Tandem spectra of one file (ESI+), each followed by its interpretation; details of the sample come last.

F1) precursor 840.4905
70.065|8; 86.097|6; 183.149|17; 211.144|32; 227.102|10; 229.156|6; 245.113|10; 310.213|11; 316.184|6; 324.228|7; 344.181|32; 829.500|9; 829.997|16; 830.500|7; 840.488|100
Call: Fragments with one fitting formula: 86.097 C5H12N+, 70.065 C4H8N+. Often a marker: 86.097 (leucine or isoleucine immonium), 70.065 (proline immonium); isomers are possible. No formula scored well. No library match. It comes off at 8.2 min.

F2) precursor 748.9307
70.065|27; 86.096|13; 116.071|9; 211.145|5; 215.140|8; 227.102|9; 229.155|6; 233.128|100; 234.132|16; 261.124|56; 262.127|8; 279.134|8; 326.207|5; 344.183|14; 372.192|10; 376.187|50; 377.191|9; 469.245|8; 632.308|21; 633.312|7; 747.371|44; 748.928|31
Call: Fragments with one fitting formula: 116.071 C5H10NO2+, 86.096 C5H12N+, 70.065 C4H8N+. Often a marker: 70.065 (proline immonium); isomers are possible. No formula scored well. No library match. It comes off at 6.3 min.

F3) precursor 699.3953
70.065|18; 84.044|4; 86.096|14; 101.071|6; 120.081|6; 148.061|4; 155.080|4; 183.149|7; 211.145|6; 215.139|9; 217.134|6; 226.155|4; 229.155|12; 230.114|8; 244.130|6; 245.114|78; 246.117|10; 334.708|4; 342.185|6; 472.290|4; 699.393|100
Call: Fragments with one fitting formula: 101.071 C4H9N2O+, 86.096 C5H12N+, 84.044 C4H6NO+, 70.065 C4H8N+. Often a marker: 86.096 (leucine or isoleucine immonium), 70.065 (proline immonium); isomers are possible. No formula scored well. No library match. It comes off at 6.0 min.

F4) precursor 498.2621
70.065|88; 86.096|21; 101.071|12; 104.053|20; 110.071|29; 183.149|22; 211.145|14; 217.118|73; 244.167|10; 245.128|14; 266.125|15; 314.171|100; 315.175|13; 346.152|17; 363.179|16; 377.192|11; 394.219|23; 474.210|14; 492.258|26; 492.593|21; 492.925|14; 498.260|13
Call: Fragments with one fitting formula: 101.071 C4H9N2O+, 86.096 C5H12N+, 70.065 C4H8N+. Often a marker: 86.096 (leucine or isoleucine immonium), 70.065 (proline immonium); isomers are possible. No formula scored well. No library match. It comes off at 3.5 min.

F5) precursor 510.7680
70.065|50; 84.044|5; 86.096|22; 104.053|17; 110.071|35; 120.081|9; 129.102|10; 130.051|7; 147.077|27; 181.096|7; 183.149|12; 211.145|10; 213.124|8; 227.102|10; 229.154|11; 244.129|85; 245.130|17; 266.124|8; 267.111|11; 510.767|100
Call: Fragments with one fitting formula: 130.051 C5H8NO3+, 86.096 C5H12N+, 84.044 C4H6NO+, 70.065 C4H8N+. Often a marker: 86.096 (leucine or isoleucine immonium), 70.065 (proline immonium); isomers are possible. No formula scored well. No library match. It comes off at 3.5 min.

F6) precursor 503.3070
70.065|79 [C4H8N+]; 72.080|7 [C4H10N+]; 86.096|32 [C5H12N+]; 110.071|7 [C5H8N3+]; 116.070|9 [C5H10NO2+]; 120.080|24; 129.103|22 [C6H13N2O+]; 147.076|8 [C5H11N2O3+]; 155.081|8 [C7H11N2O2+]; 167.081|8 [C8H11N2O2+]; 183.149|55; 184.108|7 [C8H14N3O2+]; 197.129|7 [C10H17N2O2+]; 211.144|28; 212.103|13 [C9H14N3O3+]; 213.087|10 [C9H13N2O4+]; 226.119|16 [C10H16N3O3+]; 230.114|100 [C9H16N3O4+]; 231.117|16; 244.129|36 [C10H18N3O4+]; 245.129|16 [C14H17N2O2+]; 503.308|89 [C23H43N4O8+ (precursor)]
Call: Best ion formula, uncertain: C23H43N4O8+. It comes off at 4.0 min.

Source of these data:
Source: Burkholderia
Instrument: impact
Preparation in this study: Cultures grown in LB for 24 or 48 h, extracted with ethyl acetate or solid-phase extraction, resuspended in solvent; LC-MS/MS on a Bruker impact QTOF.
Strain: Burkholderia multivorans CF-2
Extract: solid-phase extraction
Medium: LB
Time: 48 h
Title: Burkholderia trimethoprim LB
Accession: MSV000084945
